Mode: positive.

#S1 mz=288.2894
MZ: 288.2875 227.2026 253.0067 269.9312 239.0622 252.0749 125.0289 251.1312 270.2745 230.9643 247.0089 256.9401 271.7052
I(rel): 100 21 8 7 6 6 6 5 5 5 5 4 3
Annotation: Best ion formula, uncertain: C17H38NO2+. RT 3.3 min.

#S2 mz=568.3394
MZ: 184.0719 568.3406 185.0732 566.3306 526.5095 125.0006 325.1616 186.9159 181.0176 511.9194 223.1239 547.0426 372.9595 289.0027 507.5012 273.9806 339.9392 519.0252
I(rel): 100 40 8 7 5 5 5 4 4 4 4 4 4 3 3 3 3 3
assignment: [C5H15NO4P+] [C30H51NO7P+ (precursor)] - - - [C2H6O4P+] - - - - - - - - - - - -
Annotation: Likely the lipid LPC 22:6 (C30H50NO7P, [M+H]+). RT 4.1 min.

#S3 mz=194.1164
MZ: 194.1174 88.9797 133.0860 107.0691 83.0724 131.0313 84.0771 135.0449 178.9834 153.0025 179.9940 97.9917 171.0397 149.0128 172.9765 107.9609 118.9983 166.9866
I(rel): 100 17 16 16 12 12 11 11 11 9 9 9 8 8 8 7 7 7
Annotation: Best ion formula, uncertain: C11H16NO2+. A better scan would help confirm this. RT 3.3 min.

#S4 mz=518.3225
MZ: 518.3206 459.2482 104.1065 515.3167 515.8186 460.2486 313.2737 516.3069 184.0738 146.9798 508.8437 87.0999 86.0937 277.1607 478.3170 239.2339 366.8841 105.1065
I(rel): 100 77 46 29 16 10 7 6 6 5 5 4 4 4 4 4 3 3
assignment: [C24H50NNaO7P+ (precursor)] [C21H41NaO7P+ (loss of C3H9N)] [C5H14NO+] - - - [C19H37O3+] - - - - - - - - - - -
Annotation: Likely the lipid LPC 16:0 (C24H50NO7P, [M+Na]+). RT 4.5 min.

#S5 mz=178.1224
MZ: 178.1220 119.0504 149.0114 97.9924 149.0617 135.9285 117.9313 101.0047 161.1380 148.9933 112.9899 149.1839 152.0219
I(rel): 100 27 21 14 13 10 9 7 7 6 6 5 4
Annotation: Best ion formula, uncertain: C11H16NO+. RT 4.0 min.

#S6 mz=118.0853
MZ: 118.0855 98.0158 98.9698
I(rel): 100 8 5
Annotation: Best ion formula, uncertain: C5H12NO2+. A better scan would help confirm this. RT 4.9 min.

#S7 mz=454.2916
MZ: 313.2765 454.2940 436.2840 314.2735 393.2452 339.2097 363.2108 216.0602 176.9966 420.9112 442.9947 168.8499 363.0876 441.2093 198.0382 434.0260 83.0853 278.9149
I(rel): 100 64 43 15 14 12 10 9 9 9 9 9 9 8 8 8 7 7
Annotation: Ion formula C21H45NO7P+; adduct and structure open. RT 4.4 min.

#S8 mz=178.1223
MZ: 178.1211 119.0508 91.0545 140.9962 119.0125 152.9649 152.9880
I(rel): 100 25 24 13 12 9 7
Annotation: Ion formula C11H16NO+; adduct and structure open. A better scan would help confirm this. RT 5.1 min.

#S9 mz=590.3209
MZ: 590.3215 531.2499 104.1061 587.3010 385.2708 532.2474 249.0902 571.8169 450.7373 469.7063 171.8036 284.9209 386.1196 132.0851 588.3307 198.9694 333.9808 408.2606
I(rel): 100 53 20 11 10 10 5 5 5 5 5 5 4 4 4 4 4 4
assignment: [C30H50NNaO7P+ (precursor)] [C27H41NaO7P+ (loss of C3H9N)] [C5H14NO+] - - - [C17H13O2+] - - - - - - - - - - [C21H40NNaO3P+]
Annotation: Tentatively the lipid LPC 22:6 (C30H50NO7P, [M+Na]+). RT 4.2 min.

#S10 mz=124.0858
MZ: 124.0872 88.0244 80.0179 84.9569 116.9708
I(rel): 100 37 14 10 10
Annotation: Best ion formula, uncertain: C6H10N3+. A better scan would help confirm this. RT 3.8 min.

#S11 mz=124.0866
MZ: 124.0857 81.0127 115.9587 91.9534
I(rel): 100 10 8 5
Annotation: Best ion formula, uncertain: C6H10N3+. RT 3.5 min.

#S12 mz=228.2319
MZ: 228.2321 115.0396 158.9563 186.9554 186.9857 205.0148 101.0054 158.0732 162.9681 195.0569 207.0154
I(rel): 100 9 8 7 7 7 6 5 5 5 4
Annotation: Best ion formula, uncertain: C14H30NO+. A better scan would help confirm this. RT 5.2 min.

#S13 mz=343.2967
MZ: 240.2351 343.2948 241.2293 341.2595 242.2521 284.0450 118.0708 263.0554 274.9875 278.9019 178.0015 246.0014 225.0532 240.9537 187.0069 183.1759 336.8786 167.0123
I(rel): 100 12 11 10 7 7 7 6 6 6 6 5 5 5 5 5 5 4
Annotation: Ion formula C19H39N2O3+; adduct and structure open. A better scan would help confirm this. Some main peaks are unassigned, so the spectrum may be mixed. RT 3.1 min.

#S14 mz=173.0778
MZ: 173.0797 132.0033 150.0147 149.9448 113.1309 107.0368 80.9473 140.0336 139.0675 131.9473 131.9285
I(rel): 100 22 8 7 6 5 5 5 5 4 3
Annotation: Not annotated. RT 3.3 min.

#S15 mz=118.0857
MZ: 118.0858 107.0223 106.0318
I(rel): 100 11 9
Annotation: Best ion formula, uncertain: C5H12NO2+. A better scan would help confirm this. RT 4.3 min.

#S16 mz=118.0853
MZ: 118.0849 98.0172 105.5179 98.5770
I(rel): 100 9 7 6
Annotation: Best ion formula, uncertain: C5H12NO2+. A better scan would help confirm this. RT 4.8 min.

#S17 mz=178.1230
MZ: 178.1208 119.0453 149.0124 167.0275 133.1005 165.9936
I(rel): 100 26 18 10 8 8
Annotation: Ion formula C11H16NO+; adduct and structure open. A better scan would help confirm this. RT 3.4 min.

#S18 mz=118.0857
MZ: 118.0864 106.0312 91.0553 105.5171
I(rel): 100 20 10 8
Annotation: Best ion formula, uncertain: C5H12NO2+. A better scan would help confirm this. RT 3.7 min.

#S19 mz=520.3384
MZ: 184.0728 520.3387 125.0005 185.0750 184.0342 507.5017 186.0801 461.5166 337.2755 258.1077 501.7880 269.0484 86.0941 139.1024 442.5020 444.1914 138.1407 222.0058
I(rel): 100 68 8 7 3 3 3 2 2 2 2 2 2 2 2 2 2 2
assignment: [C5H15NO4P+] [C26H51NO7P+ (precursor)] [C2H6O4P+] - - - - - - - - - - - - - - -
Annotation: C26H51NO7P+; most likely C26H50NO7P as [M+H]+. No structure assigned. Likely class: Glycerophospholipids. RT 4.1 min.

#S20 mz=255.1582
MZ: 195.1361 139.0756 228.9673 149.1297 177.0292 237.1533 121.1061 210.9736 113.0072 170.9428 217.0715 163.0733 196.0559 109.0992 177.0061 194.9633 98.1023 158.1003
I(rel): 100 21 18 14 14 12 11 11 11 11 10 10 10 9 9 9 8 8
assignment: [C12H19O2+ (loss of C2H4O2)] [C8H11O2+] - - - - - - - - - - - - - - - -
Annotation: Best ion formula, uncertain: C14H23O4+. A better scan would help confirm this. RT 3.1 min.

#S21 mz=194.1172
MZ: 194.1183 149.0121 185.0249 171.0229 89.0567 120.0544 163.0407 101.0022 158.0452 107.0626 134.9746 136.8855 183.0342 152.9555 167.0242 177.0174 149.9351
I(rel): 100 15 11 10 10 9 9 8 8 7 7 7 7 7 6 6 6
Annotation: Best ion formula, uncertain: C11H16NO2+. A better scan would help confirm this. RT 5.0 min.

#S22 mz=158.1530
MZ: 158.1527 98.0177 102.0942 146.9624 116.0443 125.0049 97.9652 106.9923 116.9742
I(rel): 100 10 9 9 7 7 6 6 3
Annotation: Best ion formula, uncertain: C9H20NO+. A better scan would help confirm this. RT 3.0 min.

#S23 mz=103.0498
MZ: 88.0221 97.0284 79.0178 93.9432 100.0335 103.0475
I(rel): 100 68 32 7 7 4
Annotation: Best ion formula, uncertain: C3H7N2O2+. A better scan would help confirm this. Some main peaks are unassigned, so the spectrum may be mixed. RT 5.2 min.

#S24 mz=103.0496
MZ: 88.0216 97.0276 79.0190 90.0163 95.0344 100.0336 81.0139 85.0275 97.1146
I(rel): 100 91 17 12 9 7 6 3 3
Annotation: Best ion formula, uncertain: C3H7N2O2+. A better scan would help confirm this. Some main peaks are unassigned, so the spectrum may be mixed. RT 3.3 min.

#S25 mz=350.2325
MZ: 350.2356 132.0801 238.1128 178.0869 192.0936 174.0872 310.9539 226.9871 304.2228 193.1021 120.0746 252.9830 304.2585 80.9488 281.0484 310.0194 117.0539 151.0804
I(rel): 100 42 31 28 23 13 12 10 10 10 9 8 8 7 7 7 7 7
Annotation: No confident match or formula. RT 3.1 min.

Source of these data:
MS platform: maXis
Run type: pooled QC
Data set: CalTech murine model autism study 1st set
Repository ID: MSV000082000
